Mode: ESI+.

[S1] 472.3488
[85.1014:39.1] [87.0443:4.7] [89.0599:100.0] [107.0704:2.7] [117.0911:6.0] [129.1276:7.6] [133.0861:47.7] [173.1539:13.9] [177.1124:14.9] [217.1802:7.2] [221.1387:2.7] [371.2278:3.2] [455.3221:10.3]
Tentatively CCCCCCOCCOCCOCCOCCOCCOCCOCCOCCO (C22H46O9, [M+NH4]+). Retention 8.1 min.
Ranked candidates for C22H46O9 [M+NH4]+: CCCCCCOCCOCCOCCOCCOCCOCCOCCOCCO (0.59); CCC(C)CCOCCOCCOCCOCCOCCOCCOCCOCCO (0.08); none of these (0.33)
Fragment ions: m/z 455.3221 C22H47O9+ (loss of NH3); m/z 217.1802 C12H25O3+; m/z 177.1124 C8H17O4+; m/z 173.1539 C10H21O2+; m/z 129.1276 C8H17O+; m/z 117.0911 C6H13O2+; m/z 89.0599 C4H9O2+; m/z 87.0443 C4H7O2+; m/z 85.1014 C6H13+

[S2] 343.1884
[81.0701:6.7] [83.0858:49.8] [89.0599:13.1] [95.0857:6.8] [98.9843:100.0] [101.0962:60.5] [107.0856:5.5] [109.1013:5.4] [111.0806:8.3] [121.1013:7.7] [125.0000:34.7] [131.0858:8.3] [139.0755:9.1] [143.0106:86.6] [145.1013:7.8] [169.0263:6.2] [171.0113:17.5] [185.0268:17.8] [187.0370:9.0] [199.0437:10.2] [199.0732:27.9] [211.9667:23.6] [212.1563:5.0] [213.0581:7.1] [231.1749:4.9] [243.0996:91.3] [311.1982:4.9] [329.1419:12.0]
Tentatively bis(2-butoxyethyl) 2-hydroxyethyl phosphate, CCCCOCCOP(=O)(OCCO)OCCOCCCC (C14H31O7P, [M+H]+). Retention 8.1 min.
Ranked candidates for C14H31O7P [M+H]+: bis(2-butoxyethyl) 2-hydroxyethyl phosphate, CCCCOCCOP(=O)(OCCO)OCCOCCCC (0.60); CCCCOCCOCCOP(=O)(O)OCCOCCCC (in silico) (0.05); none of these (0.35)
Fragment ions: m/z 243.0996 C8H20O6P+ (loss of C6H12O); m/z 199.0732 C6H16O5P+ (loss of C8H16O2); m/z 187.0370 C4H12O6P+ (loss of C10H20O); m/z 169.0263 C4H10O5P+ (loss of C10H22O2); m/z 145.1013 C11H13+ (loss of C3H19O7P); m/z 143.0106 C2H8O5P+; m/z 139.0755 C8H11O2+; m/z 131.0858 C10H11+; m/z 125.0000 C2H6O4P+; m/z 121.1013 C9H13+; m/z 111.0806 C7H11O+; m/z 109.1013 C8H13+; m/z 107.0856 C8H11+; m/z 101.0962 C6H13O+; m/z 98.9843 H4O4P+; m/z 95.0857 C7H11+; m/z 89.0599 C4H9O2+; m/z 83.0858 C6H11+; m/z 81.0701 C6H9+

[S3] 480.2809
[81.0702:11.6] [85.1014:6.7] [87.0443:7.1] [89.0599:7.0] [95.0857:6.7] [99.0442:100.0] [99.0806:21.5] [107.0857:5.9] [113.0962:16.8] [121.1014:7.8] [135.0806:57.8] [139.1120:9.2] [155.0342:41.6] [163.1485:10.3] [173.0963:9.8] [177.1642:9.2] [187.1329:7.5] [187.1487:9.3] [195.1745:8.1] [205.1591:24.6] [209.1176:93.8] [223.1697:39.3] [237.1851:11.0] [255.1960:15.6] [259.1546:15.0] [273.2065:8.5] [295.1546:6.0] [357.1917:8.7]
Likely formula C22H38O10 ([M+NH4]+, ion C22H42NO10+). Retention 8.2 min.
Fragment ions: m/z 273.2065 C15H29O4+; m/z 259.1546 C13H23O5+; m/z 255.1960 C15H27O3+; m/z 237.1851 C15H25O2+; m/z 223.1697 C14H23O2+; m/z 209.1176 C12H17O3+; m/z 205.1591 C14H21O+; m/z 195.1745 C13H23O+; m/z 187.1487 C14H19+; m/z 187.1329 C10H19O3+; m/z 177.1642 C13H21+; m/z 173.0963 C12H13O+; m/z 163.1485 C12H19+; m/z 155.0342 C7H7O4+; m/z 139.1120 C9H15O+; m/z 135.0806 C9H11O+; m/z 121.1014 C9H13+; m/z 113.0962 C7H13O+; m/z 107.0857 C8H11+; m/z 99.0806 C6H11O+; m/z 99.0442 C5H7O2+; m/z 95.0857 C7H11+; m/z 89.0599 C4H9O2+; m/z 87.0443 C4H7O2+; m/z 85.1014 C6H13+; m/z 81.0702 C6H9+

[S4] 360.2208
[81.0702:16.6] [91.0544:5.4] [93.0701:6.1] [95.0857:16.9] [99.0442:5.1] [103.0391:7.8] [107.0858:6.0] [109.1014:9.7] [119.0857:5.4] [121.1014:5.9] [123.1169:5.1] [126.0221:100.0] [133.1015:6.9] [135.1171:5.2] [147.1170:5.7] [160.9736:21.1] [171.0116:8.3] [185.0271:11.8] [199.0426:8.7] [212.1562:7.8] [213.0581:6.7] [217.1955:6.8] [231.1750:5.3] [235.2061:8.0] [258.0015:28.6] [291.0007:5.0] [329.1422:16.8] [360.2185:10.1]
A weak lead: FA 16:2 amide of taurine, C18H33NO4S, [M+H]+. Retention 8.2 min.
Fragment ions: m/z 360.2185 C18H34NO4S+ precursor; m/z 235.2061 C16H27O+ (loss of C2H7NO3S); m/z 231.1750 C16H23O+ (loss of C2H11NO3S); m/z 217.1955 C16H25+ (loss of C2H9NO4S); m/z 185.0271 C8H9O3S+ (loss of C10H25NO); m/z 171.0116 C7H7O3S+ (loss of C11H27NO); m/z 147.1170 C11H15+; m/z 135.1171 C10H15+; m/z 126.0221 C2H8NO3S+; m/z 123.1169 C9H15+; m/z 121.1014 C9H13+; m/z 119.0857 C9H11+; m/z 109.1014 C8H13+; m/z 107.0858 C8H11+; m/z 103.0391 C4H7O3+; m/z 99.0442 C5H7O2+; m/z 95.0857 C7H11+; m/z 93.0701 C7H9+; m/z 91.0544 C7H7+; m/z 81.0702 C6H9+

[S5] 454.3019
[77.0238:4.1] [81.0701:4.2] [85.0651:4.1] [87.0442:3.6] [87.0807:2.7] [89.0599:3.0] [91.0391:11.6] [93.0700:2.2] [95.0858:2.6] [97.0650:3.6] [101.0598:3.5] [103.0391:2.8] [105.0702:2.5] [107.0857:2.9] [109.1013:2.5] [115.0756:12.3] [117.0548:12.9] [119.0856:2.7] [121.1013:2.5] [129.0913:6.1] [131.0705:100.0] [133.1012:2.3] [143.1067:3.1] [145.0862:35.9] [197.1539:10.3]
Likely formula C21H40O9 ([M+NH4]+, ion C21H44NO9+). This scan alone may not settle the call. Retention 8.2 min.
Fragment ions: m/z 197.1539 C12H21O2+; m/z 145.0862 C7H13O3+; m/z 131.0705 C6H11O3+; m/z 129.0913 C7H13O2+; m/z 117.0548 C5H9O3+; m/z 115.0756 C6H11O2+; m/z 91.0391 C3H7O3+; m/z 85.0651 C5H9O+; m/z 81.0701 C6H9+; m/z 77.0238 C2H5O3+

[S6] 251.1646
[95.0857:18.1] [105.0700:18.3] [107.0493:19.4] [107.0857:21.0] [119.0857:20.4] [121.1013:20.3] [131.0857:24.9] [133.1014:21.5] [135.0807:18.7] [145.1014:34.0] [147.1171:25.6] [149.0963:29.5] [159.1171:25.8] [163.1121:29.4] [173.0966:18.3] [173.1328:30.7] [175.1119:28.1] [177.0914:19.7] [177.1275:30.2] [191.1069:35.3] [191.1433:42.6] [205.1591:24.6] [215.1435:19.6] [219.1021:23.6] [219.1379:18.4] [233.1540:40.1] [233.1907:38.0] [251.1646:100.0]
Likely formula C15H22O3 ([M+H]+, ion C15H23O3+). Retention 8.2 min.
Fragment ions: m/z 251.1646 C15H23O3+ precursor; m/z 233.1540 C15H21O2+ (loss of H2O); m/z 219.1379 C14H19O2+ (loss of CH4O); m/z 215.1435 C15H19O+ (loss of 2 H2O); m/z 205.1591 C14H21O+ (loss of CH2O2); m/z 191.1433 C13H19O+ (loss of C2H4O2); m/z 191.1069 C12H15O2+ (loss of C3H8O); m/z 177.1275 C12H17O+ (loss of C3H6O2); m/z 177.0914 C11H13O2+ (loss of C4H10O); m/z 175.1119 C12H15O+ (loss of C3H8O2); m/z 173.1328 C13H17+ (loss of C2H6O3); m/z 173.0966 C12H13O+ (loss of C3H10O2); m/z 163.1121 C11H15O+ (loss of C4H8O2); m/z 159.1171 C12H15+ (loss of C3H8O3); m/z 149.0963 C10H13O+ (loss of C5H10O2); m/z 147.1171 C11H15+ (loss of C4H8O3); m/z 145.1014 C11H13+ (loss of C4H10O3); m/z 135.0807 C9H11O+ (loss of C6H12O2); m/z 131.0857 C10H11+ (loss of C5H12O3); m/z 121.1013 C9H13+ (loss of C6H10O3); m/z 119.0857 C9H11+ (loss of C6H12O3); m/z 107.0857 C8H11+ (loss of C7H12O3); m/z 107.0493 C7H7O+ (loss of C8H16O2); m/z 105.0700 C8H9+ (loss of C7H14O3); m/z 95.0857 C7H11+ (loss of C8H12O3)

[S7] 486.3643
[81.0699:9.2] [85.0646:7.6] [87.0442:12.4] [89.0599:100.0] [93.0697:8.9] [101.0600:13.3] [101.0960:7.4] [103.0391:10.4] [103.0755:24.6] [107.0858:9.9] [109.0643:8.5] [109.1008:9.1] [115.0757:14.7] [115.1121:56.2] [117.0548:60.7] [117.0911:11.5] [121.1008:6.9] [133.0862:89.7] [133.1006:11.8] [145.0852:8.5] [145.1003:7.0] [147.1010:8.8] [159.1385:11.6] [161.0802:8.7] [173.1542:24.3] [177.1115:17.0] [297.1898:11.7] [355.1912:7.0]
Likely formula C23H48O9 ([M+NH4]+, ion C23H52NO9+). This scan alone may not settle the call. Retention 8.3 min.
Fragment ions: m/z 177.1115 C8H17O4+; m/z 173.1542 C10H21O2+; m/z 161.0802 C7H13O4+; m/z 159.1385 C9H19O2+; m/z 147.1010 C7H15O3+; m/z 145.0852 C7H13O3+; m/z 121.1008 C9H13+; m/z 117.0911 C6H13O2+; m/z 117.0548 C5H9O3+; m/z 115.1121 C7H15O+; m/z 115.0757 C6H11O2+; m/z 109.1008 C8H13+; m/z 109.0643 C7H9O+; m/z 107.0858 C8H11+; m/z 103.0755 C5H11O2+; m/z 103.0391 C4H7O3+; m/z 101.0960 C6H13O+; m/z 101.0600 C5H9O2+; m/z 93.0697 C7H9+; m/z 89.0599 C4H9O2+; m/z 87.0442 C4H7O2+; m/z 85.0646 C5H9O+; m/z 81.0699 C6H9+

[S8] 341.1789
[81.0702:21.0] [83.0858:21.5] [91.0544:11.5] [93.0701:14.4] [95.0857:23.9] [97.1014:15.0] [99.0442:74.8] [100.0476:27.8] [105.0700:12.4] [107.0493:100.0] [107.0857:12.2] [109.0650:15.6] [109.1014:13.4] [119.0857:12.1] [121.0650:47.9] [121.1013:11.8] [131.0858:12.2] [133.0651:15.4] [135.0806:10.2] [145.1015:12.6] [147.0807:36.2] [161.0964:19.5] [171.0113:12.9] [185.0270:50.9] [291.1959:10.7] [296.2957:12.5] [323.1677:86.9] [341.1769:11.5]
Best ion formula, uncertain: C18H29O4S+. Retention 8.3 min.
Fragment ions: m/z 341.1769 C18H29O4S+ precursor; m/z 323.1677 C18H27O3S+ (loss of H2O); m/z 291.1959 C18H27O3+ (loss of H2OS); m/z 185.0270 C8H9O3S+ (loss of C10H20O); m/z 171.0113 C7H7O3S+ (loss of C11H22O); m/z 161.0964 C11H13O+ (loss of C7H16O3S); m/z 147.0807 C10H11O+ (loss of C8H18O3S); m/z 145.1015 C11H13+ (loss of C7H16O4S); m/z 135.0806 C9H11O+; m/z 133.0651 C9H9O+; m/z 131.0858 C10H11+; m/z 121.1013 C9H13+; m/z 121.0650 C8H9O+; m/z 119.0857 C9H11+; m/z 109.1014 C8H13+; m/z 109.0650 C7H9O+; m/z 107.0857 C8H11+; m/z 107.0493 C7H7O+; m/z 105.0700 C8H9+; m/z 99.0442 C5H7O2+; m/z 97.1014 C7H13+; m/z 95.0857 C7H11+; m/z 93.0701 C7H9+; m/z 91.0544 C7H7+; m/z 83.0858 C6H11+; m/z 81.0702 C6H9+

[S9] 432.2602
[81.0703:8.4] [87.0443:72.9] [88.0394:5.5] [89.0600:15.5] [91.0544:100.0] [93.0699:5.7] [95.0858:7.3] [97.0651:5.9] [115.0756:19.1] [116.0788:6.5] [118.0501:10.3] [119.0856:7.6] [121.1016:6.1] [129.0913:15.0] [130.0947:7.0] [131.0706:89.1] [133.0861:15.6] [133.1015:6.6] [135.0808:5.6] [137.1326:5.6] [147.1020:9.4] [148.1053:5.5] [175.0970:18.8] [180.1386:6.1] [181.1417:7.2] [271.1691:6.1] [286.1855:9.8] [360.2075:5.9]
Tentatively COC(=O)CCOCCOCCOCCOCCOCCOCc1ccccc1 (C21H34O8, [M+NH4]+). Retention 8.3 min.
Ranked candidates for C21H34O8 [M+NH4]+: COC(=O)CCOCCOCCOCCOCCOCCOCc1ccccc1 (0.57); CC(=O)OCCOCCOCCOCCOCCOCCOCc1ccccc1 (0.06); none of these (0.37)
Fragment ions: m/z 271.1691 C18H23O2+ (loss of C3H15NO6); m/z 180.1386 C11H18NO+; m/z 175.0970 C8H15O4+; m/z 147.1020 C7H15O3+; m/z 137.1326 C10H17+; m/z 135.0808 C9H11O+; m/z 131.0706 C6H11O3+; m/z 129.0913 C7H13O2+; m/z 121.1016 C9H13+; m/z 119.0856 C9H11+; m/z 115.0756 C6H11O2+; m/z 97.0651 C6H9O+; m/z 95.0858 C7H11+; m/z 93.0699 C7H9+; m/z 91.0544 C7H7+; m/z 89.0600 C4H9O2+; m/z 87.0443 C4H7O2+; m/z 81.0703 C6H9+

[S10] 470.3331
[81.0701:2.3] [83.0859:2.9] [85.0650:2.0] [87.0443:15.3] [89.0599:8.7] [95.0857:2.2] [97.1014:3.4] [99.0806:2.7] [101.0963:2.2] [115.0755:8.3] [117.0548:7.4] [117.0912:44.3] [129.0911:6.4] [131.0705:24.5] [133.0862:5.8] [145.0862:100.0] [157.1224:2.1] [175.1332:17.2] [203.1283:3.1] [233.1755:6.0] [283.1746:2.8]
Likely formula C22H44O9 ([M+NH4]+, ion C22H48NO9+). Retention 8.3 min.
Fragment ions: m/z 233.1755 C12H25O4+; m/z 175.1332 C9H19O3+; m/z 145.0862 C7H13O3+; m/z 131.0705 C6H11O3+; m/z 129.0911 C7H13O2+; m/z 117.0912 C6H13O2+; m/z 117.0548 C5H9O3+; m/z 115.0755 C6H11O2+; m/z 89.0599 C4H9O2+; m/z 87.0443 C4H7O2+

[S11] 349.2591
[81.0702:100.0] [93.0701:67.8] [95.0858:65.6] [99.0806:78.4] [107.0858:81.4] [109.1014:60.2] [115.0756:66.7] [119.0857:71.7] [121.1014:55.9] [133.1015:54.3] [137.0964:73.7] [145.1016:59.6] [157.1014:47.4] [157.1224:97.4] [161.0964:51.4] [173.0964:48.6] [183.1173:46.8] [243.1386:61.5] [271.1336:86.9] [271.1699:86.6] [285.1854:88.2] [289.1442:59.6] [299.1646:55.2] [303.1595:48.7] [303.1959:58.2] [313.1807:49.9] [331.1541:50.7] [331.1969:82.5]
Best ion formula, uncertain: C18H37O6+. Retention 8.4 min.
Fragment ions: m/z 183.1173 C14H15+ (loss of C4H22O6); m/z 173.0964 C12H13O+ (loss of C6H24O5); m/z 161.0964 C11H13O+ (loss of C7H24O5); m/z 157.1224 C9H17O2+ (loss of C9H20O4); m/z 157.1014 C12H13+ (loss of C6H24O6); m/z 145.1016 C11H13+; m/z 137.0964 C9H13O+; m/z 121.1014 C9H13+; m/z 119.0857 C9H11+; m/z 115.0756 C6H11O2+; m/z 109.1014 C8H13+; m/z 107.0858 C8H11+; m/z 99.0806 C6H11O+; m/z 95.0858 C7H11+; m/z 93.0701 C7H9+; m/z 81.0702 C6H9+

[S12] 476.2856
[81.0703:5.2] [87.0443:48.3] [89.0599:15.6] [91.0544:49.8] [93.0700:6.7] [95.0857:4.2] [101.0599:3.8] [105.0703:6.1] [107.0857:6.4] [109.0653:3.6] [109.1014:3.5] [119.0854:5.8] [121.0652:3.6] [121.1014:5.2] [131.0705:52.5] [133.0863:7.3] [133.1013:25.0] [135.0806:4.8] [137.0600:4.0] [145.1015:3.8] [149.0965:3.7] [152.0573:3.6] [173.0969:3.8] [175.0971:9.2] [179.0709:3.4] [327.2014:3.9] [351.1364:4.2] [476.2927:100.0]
Candidate ion formulas, none certain: C23H42NO9+, score 0.69. Under C23H42NO9+: fragment formulas: 327.2014 C14H31O8+, 179.0709 C10H11O3+, 175.0971 C8H15O4+, 173.0969 C12H13O+, 149.0965 C10H13O+, 145.1015 C11H13+, 137.0600 C8H9O2+, 135.0806 C9H11O+, 131.0705 C6H11O3+, 121.1014 C9H13+, 121.0652 C8H9O+, 119.0854 C9H11+, 109.1014 C8H13+, 109.0653 C7H9O+, 107.0857 C8H11+, 105.0703 C8H9+, 101.0599 C5H9O2+, 95.0857 C7H11+, 93.0700 C7H9+, 91.0544 C7H7+, 89.0599 C4H9O2+, 87.0443 C4H7O2+, 81.0703 C6H9+. Retention 8.4 min.

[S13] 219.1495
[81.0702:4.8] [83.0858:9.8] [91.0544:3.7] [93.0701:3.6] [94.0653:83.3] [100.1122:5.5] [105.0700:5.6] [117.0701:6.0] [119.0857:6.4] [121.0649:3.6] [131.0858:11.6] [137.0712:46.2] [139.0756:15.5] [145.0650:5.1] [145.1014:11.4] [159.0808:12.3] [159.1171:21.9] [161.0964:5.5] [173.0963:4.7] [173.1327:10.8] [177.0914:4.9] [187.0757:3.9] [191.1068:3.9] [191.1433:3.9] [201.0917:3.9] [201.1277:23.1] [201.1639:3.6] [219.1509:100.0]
[M+H]+ of C13H18N2O, probably 1-cyclohexyl-3-phenylurea, O=C(Nc1ccccc1)NC1CCCCC1. Class: Benzene and substituted derivatives. Retention 8.4 min.
Ranked candidates for C13H18N2O [M+H]+: 1-cyclohexyl-3-phenylurea, O=C(Nc1ccccc1)NC1CCCCC1 (0.77); none of these (0.23)
Fragment ions: m/z 219.1509 C13H19N2O+ precursor; m/z 173.0963 C12H13O+ (loss of CH6N2); m/z 161.0964 C11H13O+ (loss of C2H6N2); m/z 159.1171 C12H15+ (loss of CH4N2O); m/z 159.0808 C11H11O+ (loss of C2H8N2); m/z 145.1014 C11H13+ (loss of C2H6N2O); m/z 145.0650 C10H9O+ (loss of C3H10N2); m/z 137.0712 C7H9N2O+ (loss of C6H10); m/z 131.0858 C10H11+ (loss of C3H8N2O); m/z 121.0649 C8H9O+ (loss of C5H10N2); m/z 119.0857 C9H11+ (loss of C4H8N2O); m/z 117.0701 C9H9+ (loss of C4H10N2O); m/z 105.0700 C8H9+ (loss of C5H10N2O); m/z 100.1122 C6H14N+ (loss of C7H5NO); m/z 94.0653 C6H8N+ (loss of C7H11NO); m/z 93.0701 C7H9+ (loss of C6H10N2O); m/z 91.0544 C7H7+ (loss of C6H12N2O); m/z 83.0858 C6H11+ (loss of C7H8N2O); m/z 81.0702 C6H9+ (loss of C7H10N2O)

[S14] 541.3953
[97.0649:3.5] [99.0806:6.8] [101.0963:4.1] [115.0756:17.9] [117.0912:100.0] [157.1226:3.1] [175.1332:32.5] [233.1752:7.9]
Tentatively PPG (9), CC(O)COC(C)COC(C)COC(C)COC(C)COC(C)COC(C)COC(C)COC(C)CO (C27H56O10, [M+H]+). Retention 8.4 min.
Ranked candidates for C27H56O10 [M+H]+: PPG (9), CC(O)COC(C)COC(C)COC(C)COC(C)COC(C)COC(C)COC(C)COC(C)CO (0.67); none of these (0.33)
Fragment ions: m/z 233.1752 C12H25O4+; m/z 175.1332 C9H19O3+; m/z 117.0912 C6H13O2+; m/z 115.0756 C6H11O2+; m/z 101.0963 C6H13O+; m/z 99.0806 C6H11O+

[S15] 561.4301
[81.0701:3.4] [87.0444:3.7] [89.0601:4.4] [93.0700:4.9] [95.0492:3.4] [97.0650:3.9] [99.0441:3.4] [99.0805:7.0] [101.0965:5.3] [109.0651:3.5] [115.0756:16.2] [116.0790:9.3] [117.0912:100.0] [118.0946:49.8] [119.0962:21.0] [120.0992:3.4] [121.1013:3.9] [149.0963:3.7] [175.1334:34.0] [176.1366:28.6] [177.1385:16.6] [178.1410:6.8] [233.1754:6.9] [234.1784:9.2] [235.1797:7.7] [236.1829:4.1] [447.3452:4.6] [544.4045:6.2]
Fragments with one fitting formula: 117.0912 C6H13O2+, 115.0756 C6H11O2+, 101.0965 C6H13O+, 99.0805 C6H11O+. Retention 8.4 min.

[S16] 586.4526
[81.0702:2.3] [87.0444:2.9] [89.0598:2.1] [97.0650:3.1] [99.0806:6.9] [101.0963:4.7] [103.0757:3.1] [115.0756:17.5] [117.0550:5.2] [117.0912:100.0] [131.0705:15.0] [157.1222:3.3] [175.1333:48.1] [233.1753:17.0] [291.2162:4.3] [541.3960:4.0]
Likely formula C29H60O10 ([M+NH4]+, ion C29H64NO10+). Class: Organooxygen compounds. Retention 8.5 min.
Ranked candidates for C29H60O10 [M+NH4]+: CCOCC(C)OCC(C)OCC(C)OCC(C)OCC(C)OCC(C)OCC(C)OCC(C)OCC(C)O (0.35); CCOC(C)COC(C)COC(C)COC(C)COC(C)COC(C)COC(C)COC(C)COC(C)CO (0.27); none of these (0.38)
Fragment ions: m/z 291.2162 C15H31O5+; m/z 233.1753 C12H25O4+; m/z 175.1333 C9H19O3+; m/z 131.0705 C6H11O3+; m/z 117.0912 C6H13O2+; m/z 117.0550 C5H9O3+; m/z 115.0756 C6H11O2+; m/z 101.0963 C6H13O+; m/z 99.0806 C6H11O+

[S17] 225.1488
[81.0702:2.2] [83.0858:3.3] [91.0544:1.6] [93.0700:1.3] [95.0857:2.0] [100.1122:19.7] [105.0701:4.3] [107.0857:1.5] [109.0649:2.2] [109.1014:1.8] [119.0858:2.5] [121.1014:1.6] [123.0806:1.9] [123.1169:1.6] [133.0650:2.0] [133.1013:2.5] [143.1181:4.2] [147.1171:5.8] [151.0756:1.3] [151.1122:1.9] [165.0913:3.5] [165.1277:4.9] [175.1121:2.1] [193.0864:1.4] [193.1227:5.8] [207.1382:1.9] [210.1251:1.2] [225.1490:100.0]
Likely formula C13H20O3 ([M+H]+, ion C13H21O3+). Retention 8.5 min.
Fragment ions: m/z 225.1490 C13H21O3+ precursor; m/z 207.1382 C13H19O2+ (loss of H2O); m/z 193.1227 C12H17O2+ (loss of CH4O); m/z 175.1121 C12H15O+ (loss of CH6O2); m/z 165.1277 C11H17O+ (loss of C2H4O2); m/z 165.0913 C10H13O2+ (loss of C3H8O); m/z 151.1122 C10H15O+ (loss of C3H6O2); m/z 151.0756 C9H11O2+ (loss of C4H10O); m/z 147.1171 C11H15+ (loss of C2H6O3); m/z 123.1169 C9H15+ (loss of C4H6O3); m/z 123.0806 C8H11O+ (loss of C5H10O2); m/z 121.1014 C9H13+ (loss of C4H8O3); m/z 119.0858 C9H11+ (loss of C4H10O3); m/z 109.1014 C8H13+ (loss of C5H8O3); m/z 109.0649 C7H9O+ (loss of C6H12O2); m/z 107.0857 C8H11+ (loss of C5H10O3); m/z 105.0701 C8H9+ (loss of C5H12O3); m/z 95.0857 C7H11+ (loss of C6H10O3); m/z 93.0700 C7H9+ (loss of C6H12O3); m/z 91.0544 C7H7+ (loss of C6H14O3); m/z 83.0858 C6H11+ (loss of C7H10O3); m/z 81.0702 C6H9+ (loss of C7H12O3)

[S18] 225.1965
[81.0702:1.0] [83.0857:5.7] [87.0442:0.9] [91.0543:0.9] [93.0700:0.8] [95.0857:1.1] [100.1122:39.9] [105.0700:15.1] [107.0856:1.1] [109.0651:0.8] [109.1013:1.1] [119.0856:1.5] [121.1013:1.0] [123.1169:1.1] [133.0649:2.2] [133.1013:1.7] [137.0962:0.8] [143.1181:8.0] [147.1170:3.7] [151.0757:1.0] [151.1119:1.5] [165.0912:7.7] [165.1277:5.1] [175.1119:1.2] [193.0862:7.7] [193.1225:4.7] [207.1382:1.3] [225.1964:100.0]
Tentatively Dicyclohexylurea, O=C(NC1CCCCC1)NC1CCCCC1 (C13H24N2O, [M+H]+). Retention 8.5 min.
Ranked candidates for C13H24N2O [M+H]+: Dicyclohexylurea, O=C(NC1CCCCC1)NC1CCCCC1 (0.70); none of these (0.30)
Fragment ions: m/z 225.1964 C13H25N2O+ precursor; m/z 165.1277 C11H17O+ (loss of C2H8N2); m/z 147.1170 C11H15+ (loss of C2H10N2O); m/z 143.1181 C7H15N2O+ (loss of C6H10); m/z 105.0700 C8H9+ (loss of C5H16N2O); m/z 100.1122 C6H14N+ (loss of C7H11NO); m/z 83.0857 C6H11+ (loss of C7H14N2O)

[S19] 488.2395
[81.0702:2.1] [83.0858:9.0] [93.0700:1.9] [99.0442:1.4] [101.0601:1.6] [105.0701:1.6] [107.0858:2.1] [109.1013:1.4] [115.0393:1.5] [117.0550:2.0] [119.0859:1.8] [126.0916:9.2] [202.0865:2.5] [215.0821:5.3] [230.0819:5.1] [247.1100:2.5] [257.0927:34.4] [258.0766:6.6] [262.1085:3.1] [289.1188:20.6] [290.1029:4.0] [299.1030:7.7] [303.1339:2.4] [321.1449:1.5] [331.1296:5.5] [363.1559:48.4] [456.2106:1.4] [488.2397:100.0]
Fragments with one fitting formula: 126.0916 C7H12NO+, 83.0858 C6H11+. Candidate ion formulas, none certain: C25H34N3O7+, score 0.34. Retention 8.5 min.

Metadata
Source given for the study: environmental samples
Mass spectrometer: Q Exactive
Preparation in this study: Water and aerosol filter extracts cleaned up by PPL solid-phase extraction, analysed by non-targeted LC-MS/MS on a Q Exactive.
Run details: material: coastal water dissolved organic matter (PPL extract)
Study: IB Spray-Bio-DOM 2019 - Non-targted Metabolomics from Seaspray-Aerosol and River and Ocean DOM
